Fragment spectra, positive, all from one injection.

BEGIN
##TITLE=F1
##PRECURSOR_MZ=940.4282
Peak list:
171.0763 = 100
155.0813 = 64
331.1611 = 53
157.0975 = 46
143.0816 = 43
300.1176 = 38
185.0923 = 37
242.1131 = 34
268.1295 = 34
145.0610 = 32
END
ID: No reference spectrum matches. Formula: undetermined. Small ions: 171.0763 C7H11N2O3+, 157.0975 C7H13N2O2+, 155.0813 C7H11N2O2+, 145.0610 C5H9N2O3+, 143.0816 C6H11N2O2+. Collision energy 35.

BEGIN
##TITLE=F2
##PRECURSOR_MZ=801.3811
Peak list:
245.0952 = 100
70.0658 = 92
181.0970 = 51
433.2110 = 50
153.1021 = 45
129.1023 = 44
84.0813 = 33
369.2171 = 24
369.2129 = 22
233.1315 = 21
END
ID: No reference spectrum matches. Formula: undetermined. Small ions: 153.1021 C8H13N2O+, 129.1023 C6H13N2O+, 84.0813 C5H10N+. Collision energy 35.

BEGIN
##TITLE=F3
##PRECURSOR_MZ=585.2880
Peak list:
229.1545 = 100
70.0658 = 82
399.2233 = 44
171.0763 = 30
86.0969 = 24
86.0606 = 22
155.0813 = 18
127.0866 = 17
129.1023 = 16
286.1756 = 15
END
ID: Ion formula probably C25H41N6O10+. (p = 0.59). Collision energy 35.
Fragment ions: 70.0658 C4H8N+; 86.0606 C4H8NO+; 86.0969 C5H12N+; 127.0866 C6H11N2O+; 129.1023 C6H13N2O+; 155.0813 C7H11N2O2+; 171.0763 C7H11N2O3+; 229.1545 C11H21N2O3+; 286.1756 C13H24N3O4+

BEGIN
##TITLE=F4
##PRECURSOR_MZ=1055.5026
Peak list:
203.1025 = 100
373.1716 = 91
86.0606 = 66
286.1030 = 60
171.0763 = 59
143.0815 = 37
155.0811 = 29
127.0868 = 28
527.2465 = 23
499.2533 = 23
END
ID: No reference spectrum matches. Formula: undetermined. Small ions: 171.0763 C7H11N2O3+, 143.0815 C6H11N2O2+, 127.0868 C6H11N2O+, 86.0606 C4H8NO+. Collision energy 35.

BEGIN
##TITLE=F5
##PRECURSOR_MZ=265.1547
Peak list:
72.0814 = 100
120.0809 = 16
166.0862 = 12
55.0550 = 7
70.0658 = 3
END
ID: [M+H]+ of C14H20N2O3; probably Valylphenylalanine, CC(C)C(N)C(=O)NC(Cc1ccccc1)C(=O)O or a near isomer. Class: Carboxylic acids and derivatives. (p = 0.77). Collision energy 35.
Possible structures for C14H20N2O3 [M+H]+ (probability): 0.77 Valylphenylalanine, CC(C)C(N)C(=O)NC(Cc1ccccc1)C(=O)O; 0.23 something else
Fragment ions: 55.0550 C4H7+; 72.0814 C4H10N+ loss of C10H11NO3; 120.0809 C8H10N+ loss of C6H11NO3; 166.0862 C9H12NO2+ loss of C5H9NO

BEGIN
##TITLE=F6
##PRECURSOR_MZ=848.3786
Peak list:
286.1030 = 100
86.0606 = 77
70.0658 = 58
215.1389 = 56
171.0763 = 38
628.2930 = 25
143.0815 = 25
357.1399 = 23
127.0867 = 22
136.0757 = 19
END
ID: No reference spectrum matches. Formula: undetermined. Small ions: 171.0763 C7H11N2O3+, 143.0815 C6H11N2O2+, 136.0757 C8H10NO+, 127.0867 C6H11N2O+, 86.0606 C4H8NO+. Collision energy 35.

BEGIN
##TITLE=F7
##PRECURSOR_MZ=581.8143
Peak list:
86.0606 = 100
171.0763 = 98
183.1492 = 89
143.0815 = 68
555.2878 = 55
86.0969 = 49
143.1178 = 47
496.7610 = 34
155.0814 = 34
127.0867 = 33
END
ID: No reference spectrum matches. Formula: undetermined. Small ions: 171.0763 C7H11N2O3+, 155.0814 C7H11N2O2+, 143.1178 C7H15N2O+, 143.0815 C6H11N2O2+, 127.0867 C6H11N2O+, 86.0969 C5H12N+, 86.0606 C4H8NO+. Collision energy 35.

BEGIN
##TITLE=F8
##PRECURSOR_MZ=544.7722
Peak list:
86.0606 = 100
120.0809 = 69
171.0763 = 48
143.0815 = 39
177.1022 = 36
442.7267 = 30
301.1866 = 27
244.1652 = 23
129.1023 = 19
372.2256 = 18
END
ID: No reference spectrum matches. Formula: undetermined. Small ions: 171.0763 C7H11N2O3+, 143.0815 C6H11N2O2+, 129.1023 C6H13N2O+, 120.0809 C8H10N+, 86.0606 C4H8NO+. Collision energy 35.

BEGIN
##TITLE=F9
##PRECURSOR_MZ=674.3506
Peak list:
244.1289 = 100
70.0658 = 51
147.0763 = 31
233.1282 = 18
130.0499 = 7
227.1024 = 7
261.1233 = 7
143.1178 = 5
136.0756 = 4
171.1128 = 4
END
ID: Tentatively CC(N)C(=O)NC(C(=O)N1CCCC1C(=O)NC(Cc1ccc(O)cc1)C(=O)N1CCCC1C(=O)NC(CCC(N)=O)C(=O)O)C(C)C or a related isomer (C32H47N7O9, [M+H]+). Class: Carboxylic acids and derivatives. (p = 0.56). Collision energy 35.
Possible structures for C32H47N7O9 [M+H]+ (probability): 0.56 CC(N)C(=O)NC(C(=O)N1CCCC1C(=O)NC(Cc1ccc(O)cc1)C(=O)N1CCCC1C(=O)NC(CCC(N)=O)C(=O)O)C(C)C; 0.44 something else
Fragment ions: 70.0658 C4H8N+; 130.0499 C5H8NO3+; 136.0756 C8H10NO+; 143.1178 C7H15N2O+; 147.0763 C5H11N2O3+; 227.1024 C10H15N2O4+; 233.1282 C13H17N2O2+; 244.1289 C10H18N3O4+; 261.1233 C14H17N2O3+

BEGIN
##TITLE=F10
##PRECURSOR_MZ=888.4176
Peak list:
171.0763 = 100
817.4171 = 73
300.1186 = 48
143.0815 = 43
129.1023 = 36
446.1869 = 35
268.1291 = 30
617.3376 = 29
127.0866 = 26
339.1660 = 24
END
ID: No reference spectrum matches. Formula: undetermined. Small ions: 171.0763 C7H11N2O3+, 143.0815 C6H11N2O2+, 129.1023 C6H13N2O+, 127.0866 C6H11N2O+. Collision energy 35.

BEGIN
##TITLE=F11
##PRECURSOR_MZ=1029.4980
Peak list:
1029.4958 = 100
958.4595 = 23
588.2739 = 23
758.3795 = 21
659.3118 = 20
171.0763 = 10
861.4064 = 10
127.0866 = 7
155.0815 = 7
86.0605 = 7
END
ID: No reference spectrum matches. Formula: undetermined. Small ions: 171.0763 C7H11N2O3+, 155.0815 C7H11N2O2+, 127.0866 C6H11N2O+, 86.0605 C4H8NO+. Collision energy 35.

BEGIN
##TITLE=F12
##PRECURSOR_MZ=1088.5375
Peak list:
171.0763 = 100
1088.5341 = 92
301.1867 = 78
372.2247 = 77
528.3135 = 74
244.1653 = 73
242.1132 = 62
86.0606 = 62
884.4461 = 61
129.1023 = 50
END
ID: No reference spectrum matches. Formula: undetermined. Small ions: 171.0763 C7H11N2O3+, 129.1023 C6H13N2O+, 86.0606 C4H8NO+. Collision energy 35.

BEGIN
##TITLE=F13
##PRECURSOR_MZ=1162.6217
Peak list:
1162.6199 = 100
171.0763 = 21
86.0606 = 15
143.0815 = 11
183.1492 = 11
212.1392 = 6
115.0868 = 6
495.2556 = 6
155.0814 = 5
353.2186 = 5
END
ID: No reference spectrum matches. Formula: undetermined. Small ions: 171.0763 C7H11N2O3+, 155.0814 C7H11N2O2+, 143.0815 C6H11N2O2+, 115.0868 C5H11N2O+, 86.0606 C4H8NO+. Collision energy 35.

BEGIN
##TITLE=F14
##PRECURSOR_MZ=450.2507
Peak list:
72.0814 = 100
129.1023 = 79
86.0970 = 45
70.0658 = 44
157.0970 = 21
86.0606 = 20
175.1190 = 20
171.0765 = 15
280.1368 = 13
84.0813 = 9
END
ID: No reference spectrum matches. Formula: undetermined. Small ions: 171.0765 C7H11N2O3+, 157.0970 C7H13N2O2+, 129.1023 C6H13N2O+, 86.0970 C5H12N+, 86.0606 C4H8NO+, 84.0813 C5H10N+. Collision energy 35.

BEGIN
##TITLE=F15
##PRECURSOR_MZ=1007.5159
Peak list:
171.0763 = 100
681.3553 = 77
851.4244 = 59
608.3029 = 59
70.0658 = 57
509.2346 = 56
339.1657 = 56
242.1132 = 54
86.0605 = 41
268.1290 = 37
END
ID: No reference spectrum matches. Formula: undetermined. Small ions: 171.0763 C7H11N2O3+, 86.0605 C4H8NO+. Collision energy 35.

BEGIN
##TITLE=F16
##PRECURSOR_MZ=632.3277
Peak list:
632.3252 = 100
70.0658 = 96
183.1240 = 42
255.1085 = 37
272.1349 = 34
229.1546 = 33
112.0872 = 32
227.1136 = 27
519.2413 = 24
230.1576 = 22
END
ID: Likely formula C26H46N8O8S ([M+H]+, ion C26H47N8O8S+). The selected precursor is its M+1 isotope peak. (p = 0.75). Collision energy 35.

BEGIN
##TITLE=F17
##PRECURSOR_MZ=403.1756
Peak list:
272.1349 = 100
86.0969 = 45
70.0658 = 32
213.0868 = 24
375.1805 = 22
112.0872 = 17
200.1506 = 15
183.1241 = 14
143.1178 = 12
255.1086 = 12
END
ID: Ion formula probably C15H27N6O5S+. (p = 0.64). Collision energy 35.
Possible structures for C15H28N6O6S [M+H-H2O]+ (probability): 0.47 Arg-Asp-Met, CSCCC(NC(=O)C(CC(=O)O)NC(=O)C(N)CCCN=C(N)N)C(=O)O; 0.53 something else
Fragment ions: 70.0658 C4H8N+; 86.0969 C5H12N+; 112.0872 C5H10N3+; 143.1178 C7H15N2O+; 183.1241 C8H15N4O+; 200.1506 C8H18N5O+; 213.0868 C9H13N2O4+ loss of C6H14N4OS; 255.1086 C10H15N4O4+ loss of C5H12N2OS; 272.1349 C10H18N5O4+ loss of C5H9NOS; 375.1805 C14H27N6O4S+ loss of CO

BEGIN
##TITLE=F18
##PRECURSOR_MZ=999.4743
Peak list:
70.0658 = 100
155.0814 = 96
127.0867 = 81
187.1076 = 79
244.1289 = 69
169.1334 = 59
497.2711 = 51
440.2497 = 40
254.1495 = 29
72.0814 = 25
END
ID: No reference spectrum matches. Formula: undetermined. Small ions: 169.1334 C9H17N2O+, 155.0814 C7H11N2O2+, 127.0867 C6H11N2O+. Collision energy 35.

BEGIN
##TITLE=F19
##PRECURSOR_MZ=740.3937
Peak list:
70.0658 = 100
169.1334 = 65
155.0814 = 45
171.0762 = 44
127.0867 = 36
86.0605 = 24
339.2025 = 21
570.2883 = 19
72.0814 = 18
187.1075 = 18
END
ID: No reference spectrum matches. Formula: undetermined. Small ions: 171.0762 C7H11N2O3+, 169.1334 C9H17N2O+, 155.0814 C7H11N2O2+, 127.0867 C6H11N2O+, 86.0605 C4H8NO+. Collision energy 35.

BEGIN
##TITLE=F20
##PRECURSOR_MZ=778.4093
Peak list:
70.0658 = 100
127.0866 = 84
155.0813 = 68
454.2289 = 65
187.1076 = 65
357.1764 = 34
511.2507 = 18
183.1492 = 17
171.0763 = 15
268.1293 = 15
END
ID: Likely formula C35H55N9O11 ([M+H]+, ion C35H56N9O11+). Class: Polypeptides. (p = 0.89). Collision energy 35.
Possible structures for C35H55N9O11 [M+H]+ (probability): 0.11 CC(C)CC(NC(=O)C1CCCN1C(=O)CN)C(=O)NCC(=O)N1CCCC1C(=O)N1CC(O)CC1C(=O)NCC(=O)N1CCCC1C(=O)NC(C)C(=O)O (in silico); 0.89 something else
Fragment ions: 70.0658 C4H8N+; 127.0866 C6H11N2O+; 155.0813 C7H11N2O2+; 171.0763 C7H11N2O3+; 183.1492 C10H19N2O+; 187.1076 C8H15N2O3+; 268.1293 C12H18N3O4+; 511.2507 C22H35N6O8+

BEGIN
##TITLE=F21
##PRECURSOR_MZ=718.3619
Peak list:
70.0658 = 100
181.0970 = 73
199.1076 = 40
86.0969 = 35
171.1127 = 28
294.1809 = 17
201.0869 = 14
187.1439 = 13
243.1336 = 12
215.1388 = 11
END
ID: Likely formula C30H51N7O13 ([M+H]+, ion C30H52N7O13+). (p = 0.76). Collision energy 35.
Fragment ions: 70.0658 C4H8N+; 86.0969 C5H12N+; 171.1127 C8H15N2O2+; 181.0970 C9H13N2O2+; 187.1439 C9H19N2O2+; 199.1076 C9H15N2O3+; 201.0869 C8H13N2O4+; 215.1388 C10H19N2O3+; 243.1336 C11H19N2O4+; 294.1809 C15H24N3O3+

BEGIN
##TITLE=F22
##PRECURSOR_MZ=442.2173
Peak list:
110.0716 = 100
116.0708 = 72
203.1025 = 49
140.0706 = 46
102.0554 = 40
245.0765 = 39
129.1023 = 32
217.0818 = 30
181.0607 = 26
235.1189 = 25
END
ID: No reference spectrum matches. Formula: undetermined. Small ions: 140.0706 C7H10NO2+, 129.1023 C6H13N2O+, 116.0708 C5H10NO2+, 110.0716 C5H8N3+, 102.0554 C4H8NO2+. Collision energy 35.

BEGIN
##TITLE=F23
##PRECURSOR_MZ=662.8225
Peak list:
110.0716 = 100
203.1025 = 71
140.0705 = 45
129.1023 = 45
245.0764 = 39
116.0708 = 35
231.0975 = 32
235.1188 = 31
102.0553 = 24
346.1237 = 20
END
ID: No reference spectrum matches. Formula: undetermined. Small ions: 140.0705 C7H10NO2+, 129.1023 C6H13N2O+, 116.0708 C5H10NO2+, 110.0716 C5H8N3+, 102.0553 C4H8NO2+. Collision energy 35.

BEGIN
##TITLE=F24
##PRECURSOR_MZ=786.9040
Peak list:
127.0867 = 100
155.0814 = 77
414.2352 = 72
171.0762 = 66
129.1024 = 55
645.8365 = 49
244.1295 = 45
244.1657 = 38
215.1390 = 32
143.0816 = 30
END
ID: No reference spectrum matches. Formula: undetermined. Small ions: 171.0762 C7H11N2O3+, 155.0814 C7H11N2O2+, 143.0816 C6H11N2O2+, 129.1024 C6H13N2O+, 127.0867 C6H11N2O+. Collision energy 35.

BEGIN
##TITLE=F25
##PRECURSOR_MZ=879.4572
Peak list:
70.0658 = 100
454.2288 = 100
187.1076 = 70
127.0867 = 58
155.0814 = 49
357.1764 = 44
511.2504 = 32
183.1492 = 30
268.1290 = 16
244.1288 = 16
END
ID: Ion formula probably C39H63N10O13+. (p = 0.66). Collision energy 35.
Fragment ions: 70.0658 C4H8N+; 127.0867 C6H11N2O+; 155.0814 C7H11N2O2+; 183.1492 C10H19N2O+; 187.1076 C8H15N2O3+; 244.1288 C10H18N3O4+; 268.1290 C12H18N3O4+

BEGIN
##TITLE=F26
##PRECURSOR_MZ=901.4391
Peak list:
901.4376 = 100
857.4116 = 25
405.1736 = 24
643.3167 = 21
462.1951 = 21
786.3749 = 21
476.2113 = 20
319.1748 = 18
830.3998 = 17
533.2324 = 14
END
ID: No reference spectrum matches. Formula: undetermined. Collision energy 35.

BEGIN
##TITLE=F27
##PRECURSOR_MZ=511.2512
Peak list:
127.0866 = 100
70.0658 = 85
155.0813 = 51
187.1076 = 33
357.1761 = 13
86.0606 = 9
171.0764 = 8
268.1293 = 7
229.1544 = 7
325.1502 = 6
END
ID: Tentatively CC(NC(=O)C1CCCN1C(=O)CNC(=O)C1CC(O)CN1C(=O)C1CCCN1C(=O)CN)C(=O)O or a related isomer (C22H34N6O8, [M+H]+). Class: Polypeptides. (p = 0.64). Collision energy 35.
Possible structures for C22H34N6O8 [M+H]+ (probability): 0.64 CC(NC(=O)C1CCCN1C(=O)CNC(=O)C1CC(O)CN1C(=O)C1CCCN1C(=O)CN)C(=O)O; 0.36 something else
Fragment ions: 70.0658 C4H8N+; 86.0606 C4H8NO+; 127.0866 C6H11N2O+; 155.0813 C7H11N2O2+; 171.0764 C7H11N2O3+; 187.1076 C8H15N2O3+; 229.1544 C11H21N2O3+; 268.1293 C12H18N3O4+; 325.1502 C14H21N4O5+ loss of C8H14N2O3

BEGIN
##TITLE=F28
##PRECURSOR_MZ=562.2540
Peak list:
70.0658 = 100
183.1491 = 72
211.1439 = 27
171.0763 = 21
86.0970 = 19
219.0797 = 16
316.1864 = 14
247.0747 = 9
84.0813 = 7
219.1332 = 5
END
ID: Likely formula C23H39N5O9S ([M+H]+, ion C23H40N5O9S+). (p = 0.81). Collision energy 35.
Possible structures for C23H39N5O9S [M+H]+ (probability): 0.11 CSCCC(NC(=O)C(N)CC(=O)O)C(=O)N1CCCC1C(=O)NC(CC(C)C)C(=O)NC(CO)C(=O)O (in silico); 0.89 something else
Fragment ions: 70.0658 C4H8N+; 84.0813 C5H10N+; 86.0970 C5H12N+; 171.0763 C7H11N2O3+; 183.1491 C10H19N2O+; 211.1439 C11H19N2O2+; 219.0797 C8H15N2O3S+; 316.1864 C14H26N3O5+

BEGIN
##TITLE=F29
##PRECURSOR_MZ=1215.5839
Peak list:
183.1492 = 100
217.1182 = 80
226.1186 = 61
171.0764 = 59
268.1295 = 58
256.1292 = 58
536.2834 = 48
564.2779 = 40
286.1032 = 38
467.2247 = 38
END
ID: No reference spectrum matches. Formula: undetermined. Small ions: 171.0764 C7H11N2O3+. Collision energy 35.

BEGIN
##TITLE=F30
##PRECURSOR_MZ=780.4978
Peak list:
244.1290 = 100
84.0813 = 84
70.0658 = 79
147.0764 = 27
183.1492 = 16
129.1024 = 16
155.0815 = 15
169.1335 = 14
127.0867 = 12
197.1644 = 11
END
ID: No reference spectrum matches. Formula: undetermined. Small ions: 169.1335 C9H17N2O+, 155.0815 C7H11N2O2+, 147.0764 C5H11N2O3+, 129.1024 C6H13N2O+, 127.0867 C6H11N2O+, 84.0813 C5H10N+. Collision energy 35.

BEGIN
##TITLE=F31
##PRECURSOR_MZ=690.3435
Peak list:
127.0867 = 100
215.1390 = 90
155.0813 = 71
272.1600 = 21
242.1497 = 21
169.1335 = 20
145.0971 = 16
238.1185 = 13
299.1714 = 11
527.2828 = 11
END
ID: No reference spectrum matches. Formula: undetermined. Small ions: 169.1335 C9H17N2O+, 155.0813 C7H11N2O2+, 145.0971 C6H13N2O2+, 127.0867 C6H11N2O+. Collision energy 35.

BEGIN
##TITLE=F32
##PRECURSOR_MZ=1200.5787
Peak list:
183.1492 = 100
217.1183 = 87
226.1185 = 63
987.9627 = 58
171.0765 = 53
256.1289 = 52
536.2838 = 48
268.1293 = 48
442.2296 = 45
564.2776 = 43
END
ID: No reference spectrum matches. Formula: undetermined. Small ions: 171.0765 C7H11N2O3+. Collision energy 35.

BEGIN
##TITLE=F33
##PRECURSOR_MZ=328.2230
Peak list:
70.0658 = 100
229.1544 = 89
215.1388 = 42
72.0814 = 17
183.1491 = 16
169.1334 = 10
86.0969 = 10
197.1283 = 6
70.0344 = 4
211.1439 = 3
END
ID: Tentatively Diprotin B, CC(C)CC(NC(=O)C1CCCN1C(=O)C(N)C(C)C)C(=O)O or a related isomer (C16H29N3O4, [M+H]+). Class: Carboxylic acids and derivatives. (p = 0.52). Collision energy 35.
Possible structures for C16H29N3O4 [M+H]+ (probability): 0.30 Diprotin B, CC(C)CC(NC(=O)C1CCCN1C(=O)C(N)C(C)C)C(=O)O; 0.11 CCC(C)C(NC(=O)C1CCCN1C(=O)C(N)C(C)C)C(=O)O; 0.59 something else
Fragment ions: 70.0658 C4H8N+; 72.0814 C4H10N+; 86.0969 C5H12N+; 169.1334 C9H17N2O+ loss of C7H13NO3; 183.1491 C10H19N2O+ loss of C6H11NO3; 197.1283 C10H17N2O2+ loss of C6H13NO2; 215.1388 C10H19N2O3+ loss of C6H11NO; 229.1544 C11H21N2O3+ loss of C5H9NO

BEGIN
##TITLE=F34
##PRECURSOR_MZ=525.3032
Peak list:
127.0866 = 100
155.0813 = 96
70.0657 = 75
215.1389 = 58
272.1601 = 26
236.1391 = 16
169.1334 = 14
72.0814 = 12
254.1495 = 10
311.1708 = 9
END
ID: Ion formula probably C24H41N6O7+. (p = 0.72). Collision energy 35.
Fragment ions: 70.0657 C4H8N+; 72.0814 C4H10N+; 127.0866 C6H11N2O+; 155.0813 C7H11N2O2+; 169.1334 C9H17N2O+; 215.1389 C10H19N2O3+; 236.1391 C12H18N3O2+; 254.1495 C12H20N3O3+; 272.1601 C12H22N3O4+; 311.1708 C14H23N4O4+
